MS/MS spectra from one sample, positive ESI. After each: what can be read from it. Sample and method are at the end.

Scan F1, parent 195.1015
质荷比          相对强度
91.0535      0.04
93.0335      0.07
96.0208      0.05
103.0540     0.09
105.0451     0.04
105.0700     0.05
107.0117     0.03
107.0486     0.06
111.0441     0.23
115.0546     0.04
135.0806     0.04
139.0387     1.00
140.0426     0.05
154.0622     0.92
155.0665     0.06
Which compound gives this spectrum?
Composition C11H15O3+; not identified further. Class: Phenols. Estimated probability 1.00. Retention time: 4.1 min.
Fragment ions: 93.0335: C6H5O+; 103.0540: C8H7+ (C3H8O3 lost); 105.0700: C8H9+ (C3H6O3 lost); 107.0486: C7H7O+ (C4H8O2 lost); 111.0441: C6H7O2+ (C5H8O lost); 115.0546: C9H7+ (C2H8O3 lost); 135.0806: C9H11O+ (C2H4O2 lost); 139.0387: C7H7O3+ (C4H8 lost); 154.0622: C8H10O3+•

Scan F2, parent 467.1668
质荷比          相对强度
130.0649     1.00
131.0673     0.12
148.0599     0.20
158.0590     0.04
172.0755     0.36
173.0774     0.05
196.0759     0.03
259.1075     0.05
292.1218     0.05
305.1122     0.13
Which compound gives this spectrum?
Tentatively COC(=O)CC(NC(=O)Cc1cn(C2OC(CO)C(O)C(O)C2O)c2ccccc12)C(=O)O or a related isomer (C21H26N2O10, [M+H]+). Class: Nucleoside and nucleotide analogues. Estimated probability 0.52. Retention time: 2.7 min.
Chance of each structure for C21H26N2O10 [M+H]+: COC(=O)CC(NC(=O)Cc1cn(C2OC(CO)C(O)C(O)C2O)c2ccccc12)C(=O)O, p=0.11; COC(=O)C(CC(=O)O)NC(=O)Cc1cn(C2OC(CO)C(O)C(O)C2O)c2ccccc12, p=0.05; other, p=0.84
Fragment ions: 130.0649: C9H8N+; 148.0599: C5H10NO4+; 172.0755: C11H10NO+; 259.1075: C14H15N2O3+; 305.1122: C15H17N2O5+

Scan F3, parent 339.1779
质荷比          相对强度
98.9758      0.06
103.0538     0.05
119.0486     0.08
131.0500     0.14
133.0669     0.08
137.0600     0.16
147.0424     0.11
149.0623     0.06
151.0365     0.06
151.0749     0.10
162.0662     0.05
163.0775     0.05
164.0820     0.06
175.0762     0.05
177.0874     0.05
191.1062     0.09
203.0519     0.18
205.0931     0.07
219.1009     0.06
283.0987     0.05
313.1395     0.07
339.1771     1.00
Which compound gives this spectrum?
Best ion formula, uncertain: C16H28NaO6+. This scan alone may not settle the call. Estimated probability 0.83. Retention time: 4.6 min.
Fragment ions: 103.0538: C8H7+; 119.0486: C8H7O+; 131.0500: C9H7O+; 137.0600: C8H9O2+; 147.0424: C7H8NaO2+; 151.0365: C6H8NaO3+; 151.0749: C9H11O2+; 164.0820: C10H12O2+•; 203.0519: C6H12NaO6+; 219.1009: C13H15O3+; 339.1771: C16H28NaO6+ (precursor)

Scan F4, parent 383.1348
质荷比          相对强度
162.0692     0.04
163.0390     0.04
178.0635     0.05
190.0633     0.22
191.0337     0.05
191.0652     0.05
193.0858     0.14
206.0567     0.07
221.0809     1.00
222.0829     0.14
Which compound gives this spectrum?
Best ion formula, uncertain: C18H23O9+. This scan alone may not settle the call. Estimated probability 0.72. Retention time: 3.7 min.
Chance of each structure for C18H22O9 [M+H]+: Ethyl chlorogenate, CCOC(=O)C1(O)CC(O)C(O)C(OC(=O)C=Cc2ccc(O)c(O)c2)C1, p=0.28; Ethyl 4-O-caffeoylquinate, CCOC(=O)C1(O)CC(O)C(OC(=O)C=Cc2ccc(O)c(O)c2)C(O)C1, p=0.04; other, p=0.68
Fragment ions: 191.0337: C10H7O4+; 193.0858: C11H13O3+; 221.0809: C12H13O4+

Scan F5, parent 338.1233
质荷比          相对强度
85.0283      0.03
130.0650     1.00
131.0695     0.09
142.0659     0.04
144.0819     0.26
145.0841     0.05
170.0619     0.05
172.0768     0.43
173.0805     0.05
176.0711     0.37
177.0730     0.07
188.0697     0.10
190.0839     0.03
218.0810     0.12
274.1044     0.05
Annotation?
Tentatively N-glucopyranosyl indole-3-acetic acid, O=C(O)Cc1cn(C2OC(CO)C(O)C(O)C2O)c2ccccc12 or a related isomer (C16H19NO7, [M+H]+). Estimated probability 0.52. Retention time: 3.0 min.
Chance of each structure for C16H19NO7 [M+H]+: N-glucopyranosyl indole-3-acetic acid, O=C(O)Cc1cn(C2OC(CO)C(O)C(O)C2O)c2ccccc12, p=0.39; other, p=0.61
Fragment ions: 130.0650: C9H8N+; 142.0659: C10H8N+; 176.0711: C10H10NO2+; 188.0697: C11H10NO2+; 218.0810: C12H12NO3+

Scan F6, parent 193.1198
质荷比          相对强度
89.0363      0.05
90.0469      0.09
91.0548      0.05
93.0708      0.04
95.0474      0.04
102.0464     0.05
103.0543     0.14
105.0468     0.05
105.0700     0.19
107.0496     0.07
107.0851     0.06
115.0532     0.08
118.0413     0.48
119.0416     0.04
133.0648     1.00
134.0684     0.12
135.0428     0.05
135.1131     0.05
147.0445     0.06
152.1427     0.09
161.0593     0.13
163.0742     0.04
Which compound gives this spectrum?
Low-mass fragments fit 135.1131 C5H15N2O2+. Retention time: 4.4 min.

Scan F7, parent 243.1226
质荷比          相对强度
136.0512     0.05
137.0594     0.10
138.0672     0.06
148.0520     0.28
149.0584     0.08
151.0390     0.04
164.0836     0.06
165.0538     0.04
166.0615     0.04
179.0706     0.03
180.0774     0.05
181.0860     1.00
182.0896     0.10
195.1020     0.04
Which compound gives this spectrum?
[M+H]+ of C12H18O5; best candidate, uncertain: COc1cc(CC(O)CO)cc(OC)c1OC. Class: Phenol ethers. Estimated probability 0.61. Retention time: 3.3 min.
Chance of each structure for C12H18O5 [M+H]+: COc1cc(CC(O)CO)cc(OC)c1OC, p=0.61; other, p=0.39
Fragment ions: 137.0594: C8H9O2+; 148.0520: C9H8O2+•; 165.0538: C9H9O3+ (C3H10O2 lost); 181.0860: C10H13O3+ (C2H6O2 lost); 195.1020: C11H15O3+ (CH4O2 lost)

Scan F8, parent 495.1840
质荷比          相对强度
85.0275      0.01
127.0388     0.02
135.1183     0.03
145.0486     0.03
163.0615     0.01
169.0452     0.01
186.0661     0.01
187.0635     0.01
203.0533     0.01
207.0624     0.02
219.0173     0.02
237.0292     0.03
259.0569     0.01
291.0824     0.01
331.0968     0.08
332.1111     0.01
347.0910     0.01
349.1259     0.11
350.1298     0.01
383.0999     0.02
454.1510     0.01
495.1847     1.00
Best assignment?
Best ion formula, uncertain: C22H32NaO11+. This scan alone may not settle the call. Retention time: 4.1 min.

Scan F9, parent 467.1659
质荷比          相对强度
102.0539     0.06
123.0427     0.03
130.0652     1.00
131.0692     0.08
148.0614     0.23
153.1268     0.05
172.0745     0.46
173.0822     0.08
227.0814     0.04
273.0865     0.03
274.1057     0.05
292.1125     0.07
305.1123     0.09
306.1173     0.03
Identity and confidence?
Low-mass fragments fit 173.0822 C9H9N4+, 148.0614 C6H6N5+, 130.0652 C9H8N+. Possible markers: 130.0652 (indole methylene). Retention time: 3.4 min.

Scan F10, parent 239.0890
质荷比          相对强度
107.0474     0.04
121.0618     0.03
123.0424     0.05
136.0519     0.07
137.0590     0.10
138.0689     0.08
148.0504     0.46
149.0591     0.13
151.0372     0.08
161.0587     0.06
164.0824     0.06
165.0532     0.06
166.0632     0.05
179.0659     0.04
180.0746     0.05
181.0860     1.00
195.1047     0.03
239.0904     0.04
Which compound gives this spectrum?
[M+Na]+ of C10H16O5; best candidate, uncertain: Lactone G (AA-DEG), O=C1CCCCC(=O)OCCOCCO1. Another ion of the same compound would help confirm this. Estimated probability 0.58. Retention time: 3.5 min.
Fragment ions: 123.0424: C5H8NaO2+; 137.0590: C8H9O2+; 149.0591: C9H9O2+ (CH7NaO3 lost); 151.0372: C6H8NaO3+ (C4H8O2 lost); 161.0587: C10H9O2+ (H7NaO3 lost); 181.0860: C10H13O3+ (H3NaO2 lost); 239.0904: C10H16NaO5+ (precursor)

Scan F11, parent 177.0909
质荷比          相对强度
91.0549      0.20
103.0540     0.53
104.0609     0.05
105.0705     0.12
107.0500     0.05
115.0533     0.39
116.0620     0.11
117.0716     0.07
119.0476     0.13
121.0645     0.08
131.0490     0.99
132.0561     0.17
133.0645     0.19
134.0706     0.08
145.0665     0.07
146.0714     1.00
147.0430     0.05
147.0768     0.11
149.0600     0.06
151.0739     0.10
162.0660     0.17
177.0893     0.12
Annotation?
Composition C11H13O2+; not identified further. Estimated probability 1.00. Retention time: 4.0 min.
Fragment ions: 91.0549: C7H7+ (C4H6O2 lost); 103.0540: C8H7+ (C3H6O2 lost); 105.0705: C8H9+ (C3H4O2 lost); 115.0533: C9H7+ (C2H6O2 lost); 116.0620: C9H8+•; 121.0645: C8H9O+ (C3H4O lost); 131.0490: C9H7O+ (C2H6O lost); 132.0561: C9H8O+•; 133.0645: C9H9O+ (C2H4O lost); 147.0430: C9H7O2+ (C2H6 lost); 149.0600: C9H9O2+ (C2H4 lost); 177.0893: C11H13O2+ (precursor)

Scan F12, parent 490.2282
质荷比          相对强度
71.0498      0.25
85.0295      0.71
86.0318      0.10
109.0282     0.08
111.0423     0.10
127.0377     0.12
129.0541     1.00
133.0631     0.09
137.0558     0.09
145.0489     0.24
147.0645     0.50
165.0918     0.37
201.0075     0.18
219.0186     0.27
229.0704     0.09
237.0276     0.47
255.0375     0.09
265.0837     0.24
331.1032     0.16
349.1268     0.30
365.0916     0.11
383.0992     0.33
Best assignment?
C22H36NO11+; most likely C22H32O11 as [M+NH4]+. No structure assigned. Retention time: 4.1 min.

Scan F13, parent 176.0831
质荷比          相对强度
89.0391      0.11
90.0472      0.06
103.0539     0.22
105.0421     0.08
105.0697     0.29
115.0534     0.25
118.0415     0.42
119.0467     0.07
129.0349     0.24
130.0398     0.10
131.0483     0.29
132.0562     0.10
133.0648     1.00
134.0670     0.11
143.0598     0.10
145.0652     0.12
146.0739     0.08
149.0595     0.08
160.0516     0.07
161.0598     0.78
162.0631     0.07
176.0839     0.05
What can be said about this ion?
Low-mass fragments fit 143.0598 C9H7N2+, 105.0697 C8H9+, 103.0539 C8H7+, 89.0391 C7H5+. Retention time: 4.2 min.

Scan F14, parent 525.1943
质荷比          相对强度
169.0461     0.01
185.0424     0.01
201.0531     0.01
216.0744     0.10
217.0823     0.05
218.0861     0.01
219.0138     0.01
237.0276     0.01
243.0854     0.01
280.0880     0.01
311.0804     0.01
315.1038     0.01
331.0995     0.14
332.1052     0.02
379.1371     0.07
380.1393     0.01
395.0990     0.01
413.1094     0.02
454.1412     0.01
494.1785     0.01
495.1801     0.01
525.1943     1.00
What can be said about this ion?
Tentatively C=CCc1cc(OC)c(OC2OC(COC3OC(C)C(O)C(O)C3O)C(O)C(O)C2O)c(OC)c1 or a related isomer (C23H34O12, [M+Na]+). Estimated probability 0.50. Retention time: 4.1 min.
Chance of each structure for C23H34O12 [M+Na]+: C=CCc1cc(OC)c(OC2OC(COC3OC(C)C(O)C(O)C3O)C(O)C(O)C2O)c(OC)c1, p=0.39; other, p=0.61
Fragment ions: 169.0461: C6H10NaO4+; 185.0424: C6H10NaO5+; 217.0823: C11H14NaO3+; 219.0138: C7H7O8+; 243.0854: C11H15O6+; 315.1038: C12H20NaO8+; 331.0995: C12H20NaO9+; 525.1943: C23H34NaO12+ (precursor)

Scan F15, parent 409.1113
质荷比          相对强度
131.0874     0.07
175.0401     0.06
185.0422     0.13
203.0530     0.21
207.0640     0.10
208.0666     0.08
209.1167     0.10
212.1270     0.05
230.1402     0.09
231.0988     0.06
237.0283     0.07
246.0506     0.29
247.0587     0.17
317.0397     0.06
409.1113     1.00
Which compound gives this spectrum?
Best ion formula, uncertain: C17H22NaO10+. Estimated probability 0.54. Retention time: 2.9 min.
Chance of each structure for C17H22O10 [M+Na]+: COOc1ccc(C=CC(=O)OC2OC(CO)C(O)C(O)C2O)cc1OC, p=0.13; Sinapic acid O-glucoside, COc1cc(C=CC(=O)O)cc(OC)c1OC1OC(CO)C(O)C(O)C1O, p=0.03; Sinapoylhexoside, COc1cc(C=CC(=O)OC2OC(CO)C(O)C(O)C2O)cc(OC)c1O, p=0.03; other, p=0.81
Fragment ions: 185.0422: C6H10NaO5+; 203.0530: C6H12NaO6+; 207.0640: C11H11O4+; 209.1167: C12H17O3+; 231.0988: C12H16NaO3+; 246.0506: C11H11NaO5+•; 409.1113: C17H22NaO10+ (precursor)

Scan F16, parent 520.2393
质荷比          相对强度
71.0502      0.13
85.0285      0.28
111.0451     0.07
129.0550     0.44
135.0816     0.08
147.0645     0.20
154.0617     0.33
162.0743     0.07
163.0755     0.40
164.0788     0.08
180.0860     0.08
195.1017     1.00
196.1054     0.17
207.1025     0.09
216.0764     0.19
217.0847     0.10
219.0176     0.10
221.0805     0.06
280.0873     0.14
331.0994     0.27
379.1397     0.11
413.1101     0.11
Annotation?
Tentatively C=CCc1cc(OC)c(OC2OC(COC3OC(C)C(O)C(O)C3O)C(O)C(O)C2O)c(OC)c1 or a related isomer (C23H34O12, [M+NH4]+). Class: Organooxygen compounds. Estimated probability 0.51. Retention time: 4.1 min.
Chance of each structure for C23H34O12 [M+NH4]+: C=CCc1cc(OC)c(OC2OC(COC3OC(C)C(O)C(O)C3O)C(O)C(O)C2O)c(OC)c1, p=0.38; other, p=0.62
Fragment ions: 85.0285: C4H5O2+; 129.0550: C6H9O3+; 147.0645: C6H11O4+; 154.0617: C8H10O3+•; 163.0755: C10H11O2+; 180.0860: C6H14NO5+; 195.1017: C11H15O3+; 217.0847: C13H13O3+; 221.0805: C12H13O4+; 280.0873: C21H12O+•

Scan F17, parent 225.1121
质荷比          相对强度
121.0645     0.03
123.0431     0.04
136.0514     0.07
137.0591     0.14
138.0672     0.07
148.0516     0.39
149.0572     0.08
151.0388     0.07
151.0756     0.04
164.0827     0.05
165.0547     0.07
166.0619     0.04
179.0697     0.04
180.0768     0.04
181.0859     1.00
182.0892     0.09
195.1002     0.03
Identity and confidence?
C12H17O4+; most likely C12H16O4 as [M+H]+. No structure assigned. Estimated probability 0.71. Retention time: 3.5 min.
Fragment ions: 123.0431: C7H7O2+; 137.0591: C8H9O2+ (C4H8O2 lost); 148.0516: C9H8O2+•; 151.0388: C8H7O3+ (C4H10O lost); 165.0547: C9H9O3+ (C3H8O lost); 181.0859: C10H13O3+ (C2H4O lost)

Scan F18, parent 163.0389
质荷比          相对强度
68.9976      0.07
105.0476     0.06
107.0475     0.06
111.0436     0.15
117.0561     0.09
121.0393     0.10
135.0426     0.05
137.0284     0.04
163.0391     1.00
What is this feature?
C9H7O3+; most likely C9H6O3 as [M+H]+. No structure assigned. Retention time: 2.6 min.

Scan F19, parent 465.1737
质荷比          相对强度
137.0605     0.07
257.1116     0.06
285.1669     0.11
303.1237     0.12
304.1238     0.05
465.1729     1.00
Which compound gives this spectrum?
C21H30NaO10+; most likely C21H30O10 as [M+Na]+. No structure assigned. This scan alone may not settle the call. Estimated probability 0.92. Retention time: 3.1 min.
Fragment ions: 137.0605: C8H9O2+; 285.1669: C13H26NaO5+; 303.1237: C17H19O5+; 465.1729: C21H30NaO10+ (precursor)

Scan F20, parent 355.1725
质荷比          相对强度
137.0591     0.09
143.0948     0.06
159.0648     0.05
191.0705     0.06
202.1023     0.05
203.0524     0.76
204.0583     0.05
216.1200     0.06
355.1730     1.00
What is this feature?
C16H28NaO7+; most likely C16H28O7 as [M+Na]+. No structure assigned. Another ion of the same compound would help confirm this. Estimated probability 0.79. Retention time: 4.0 min.
Fragment ions: 137.0591: C8H9O2+; 159.0648: C7H11O4+; 191.0705: C11H11O3+; 203.0524: C6H12NaO6+; 355.1730: C16H28NaO7+ (precursor)

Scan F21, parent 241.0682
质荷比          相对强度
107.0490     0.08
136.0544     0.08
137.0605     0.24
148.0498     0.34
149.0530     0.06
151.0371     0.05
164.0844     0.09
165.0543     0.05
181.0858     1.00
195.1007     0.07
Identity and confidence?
Composition C9H14NaO6+; not identified further. Another ion of the same compound would help confirm this. Much of the strong signal is not assigned to this ion. Retention time: 3.7 min.

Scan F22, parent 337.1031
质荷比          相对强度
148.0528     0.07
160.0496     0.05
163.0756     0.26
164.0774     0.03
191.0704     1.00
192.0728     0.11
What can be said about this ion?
Best ion formula, uncertain: C18H18NaO5+. Another ion of the same compound would help confirm this. Estimated probability 0.51. Retention time: 3.9 min.
Fragment ions: 163.0756: C10H11O2+; 191.0704: C11H11O3+

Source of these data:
Source given for the study: food metagenome
Mass spectrometer: maXis
Study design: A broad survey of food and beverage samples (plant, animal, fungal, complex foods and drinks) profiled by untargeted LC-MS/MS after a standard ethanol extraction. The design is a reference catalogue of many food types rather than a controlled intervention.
Run details: material: Nutmeg_dried; setting: solid material, frozen; food category: food_source_plant; method: C18 reverse phase UHPLC, ESI positive, Bruker maXis impact HD; extract: ethanol-water (19:1)
Dataset: GFOP - Food - Beverage - Data set 1
Keywords: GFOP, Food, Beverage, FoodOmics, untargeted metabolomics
